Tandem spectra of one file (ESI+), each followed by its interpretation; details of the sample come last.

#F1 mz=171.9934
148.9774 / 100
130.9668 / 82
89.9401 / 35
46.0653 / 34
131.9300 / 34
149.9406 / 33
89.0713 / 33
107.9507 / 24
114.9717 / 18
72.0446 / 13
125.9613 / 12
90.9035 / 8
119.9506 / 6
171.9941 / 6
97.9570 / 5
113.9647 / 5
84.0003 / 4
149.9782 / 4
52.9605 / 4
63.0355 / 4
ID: Likely inorganic or metal-containing ion. Eluted at 1.4 min. Collision energy 30.

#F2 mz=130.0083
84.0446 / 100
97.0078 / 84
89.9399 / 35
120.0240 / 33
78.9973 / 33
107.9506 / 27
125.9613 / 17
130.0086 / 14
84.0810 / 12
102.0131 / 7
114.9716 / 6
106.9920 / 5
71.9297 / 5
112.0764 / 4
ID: Reads as aluminium adduct ion (AlC3H5NO3+). The spectrum may be mixed. Eluted at 1.4 min. Collision energy 30.

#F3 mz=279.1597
149.0237 / 100 <C8H5O3+>
81.0704 / 9 <C6H9+>
150.0278 / 8
57.0699 / 8 <C4H9+>
272.0737 / 7
ID: Likely formula C16H22O4 ([M+H]+, ion C16H23O4+). Likely class: Benzene and substituted derivatives. Eluted at 1.4 min. Collision energy 30.
Possible structures for C16H22O4 [M+H]+ (probability): 0.30 Dibutyl phthalate, CCCCOC(=O)c1ccccc1C(=O)OCCCC; 0.06 Diisobutyl phthalate, CC(C)COC(=O)c1ccccc1C(=O)OCC(C)C; 0.64 not listed

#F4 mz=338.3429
83.0859 / 100 <C6H11+>
133.1336 / 73
69.0701 / 71 <C5H9+>
144.0483 / 64
ID: Ion formula probably C22H44NO+. Eluted at 1.4 min. Collision energy 30.
Possible structures for C22H43NO [M+H]+ (probability): 0.08 4-[(Z)-octadec-9-enyl]morpholine, CCCCCCCCC=CCCCCCCCCN1CCOCC1; 0.92 not listed

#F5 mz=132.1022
86.0966 / 100 <C5H12N+>
113.9642 / 9
72.9373 / 8
87.1000 / 5
88.0046 / 4
89.0018 / 3
ID: Tentatively Isoleucine, CCC(C)C(N)C(=O)O or a related isomer (C6H13NO2, [M+H]+). Likely class: Carboxylic acids and derivatives. The spectrum may be mixed. Eluted at 1.4 min. Collision energy 30.
Possible structures for C6H13NO2 [M+H]+ (probability): 0.60 Isoleucine, CCC(C)C(N)C(=O)O; 0.06 Leucine, CC(C)CC(N)C(=O)O; 0.34 not listed

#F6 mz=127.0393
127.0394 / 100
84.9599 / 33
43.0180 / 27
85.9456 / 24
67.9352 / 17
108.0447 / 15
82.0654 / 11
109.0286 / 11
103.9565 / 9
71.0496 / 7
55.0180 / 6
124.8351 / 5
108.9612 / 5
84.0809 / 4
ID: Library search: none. No formula scored well. Mass differences fit H2O to 109.0286. Small ions: 109.0286 C6H5O2+, 71.0496 C4H7O+, 55.0180 C3H3O+, 43.0180 C2H3O+. The spectrum may be mixed. Eluted at 1.4 min. Collision energy 30.

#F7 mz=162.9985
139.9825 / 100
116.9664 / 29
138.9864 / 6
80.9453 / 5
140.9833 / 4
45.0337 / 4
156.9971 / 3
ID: Likely inorganic or metal-containing ion. Eluted at 1.4 min. Collision energy 30.

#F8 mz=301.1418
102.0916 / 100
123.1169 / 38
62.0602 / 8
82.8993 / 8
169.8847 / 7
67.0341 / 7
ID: The ion is C16H22NaO4+. Another ion of the same compound would help confirm this. Some main peaks are unassigned, so the spectrum may be mixed. Eluted at 1.4 min. Collision energy 30.

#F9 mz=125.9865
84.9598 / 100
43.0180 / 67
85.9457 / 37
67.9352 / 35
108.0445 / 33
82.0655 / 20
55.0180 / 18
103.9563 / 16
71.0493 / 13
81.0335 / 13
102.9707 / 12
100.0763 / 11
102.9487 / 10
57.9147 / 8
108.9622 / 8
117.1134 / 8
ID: Likely inorganic or metal-containing ion. Eluted at 1.4 min. Collision energy 30.

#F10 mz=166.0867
120.0809 / 100 <C8H10N+>
142.9673 / 29
84.9601 / 13
124.0872 / 7
121.0847 / 6
142.9785 / 6
166.0861 / 5 <precursor>
45.0497 / 4
ID: Ion formula probably C9H12NO2+. This spectrum alone may not be enough to confirm it. Eluted at 1.4 min. Collision energy 30.
Possible structures for C9H11NO2 [M+H]+ (probability): 0.10 Phenylalanine, NC(Cc1ccccc1)C(=O)O; 0.90 not listed

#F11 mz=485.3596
102.0916 / 100 <C5H12NO+>
485.3596 / 39 <precursor>
302.1965 / 21 <C15H28NO5+ (piece *OC(=O)CCC(=O)OC1CC(C)(C)N(CCO)C(C)(C)C1)>
305.3486 / 6
97.0392 / 6 <C4H5N2O+>
123.1170 / 6 <C9H15+>
128.1084 / 5
ID: [M+H]+ of C26H48N2O6, probably CC1(C)CC(OC(=O)CCC(=O)OC2CC(C)(C)N(CCO)C(C)(C)C2)CC(C)(C)N1CCO. Likely class: Piperidines. Eluted at 1.4 min. Collision energy 30.
Possible structures for C26H48N2O6 [M+H]+ (probability): 0.71 CC1(C)CC(OC(=O)CCC(=O)OC2CC(C)(C)N(CCO)C(C)(C)C2)CC(C)(C)N1CCO; 0.04 CCON1C(C)(C)CC(OC(=O)CCC(=O)OC2CC(C)(C)N(OCC)C(C)(C)C2)CC1(C)C; 0.25 not listed

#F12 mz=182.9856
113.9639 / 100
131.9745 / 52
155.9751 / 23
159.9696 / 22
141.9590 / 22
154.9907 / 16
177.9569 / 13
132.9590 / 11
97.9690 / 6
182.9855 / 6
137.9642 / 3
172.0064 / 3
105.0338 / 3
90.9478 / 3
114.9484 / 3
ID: Likely inorganic or metal-containing ion. Eluted at 1.4 min. Collision energy 30.

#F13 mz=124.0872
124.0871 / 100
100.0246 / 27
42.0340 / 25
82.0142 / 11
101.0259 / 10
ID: Ion formula probably C6H10N3+. Eluted at 1.4 min. Collision energy 30.

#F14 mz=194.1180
194.1180 / 100 <precursor>
135.0443 / 65 <C8H7O2+>
58.0653 / 27 <C3H8N+>
142.9783 / 6
188.9241 / 6
170.9730 / 6
89.0597 / 6
45.0336 / 6 <C2H5O+>
136.0477 / 4
170.9149 / 2
ID: [M]+ of C11H16NO2; best candidate, uncertain: (4-carboxyphenyl)methyl-trimethylazanium, C[N+](C)(C)Cc1ccc(C(=O)O)cc1. Eluted at 1.4 min. Collision energy 30.
Possible structures for C11H16NO2 [M]+ (probability): 0.54 (4-carboxyphenyl)methyl-trimethylazanium, C[N+](C)(C)Cc1ccc(C(=O)O)cc1; 0.06 (3-carboxyphenyl)methyl-trimethylazanium, C[N+](C)(C)Cc1cccc(C(=O)O)c1; 0.40 not listed

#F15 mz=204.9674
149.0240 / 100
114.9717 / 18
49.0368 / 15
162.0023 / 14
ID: Likely inorganic or metal-containing ion. This scan alone may not settle the call. The spectrum may be mixed. Eluted at 1.4 min. Collision energy 30.

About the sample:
Instrument: Thermo Orbitrap Exploris 120
Sample: material: sterilized milk culture; method: positive ion mode; group: thermophile; strain: isolate DR1; treatment: thermophilic isolate inoculated, 55 C for 48 hours; chromatography: Reversed phase; ACQUITY UPLC HSS T3 (150 x 2.1mm,1.8um)
Title: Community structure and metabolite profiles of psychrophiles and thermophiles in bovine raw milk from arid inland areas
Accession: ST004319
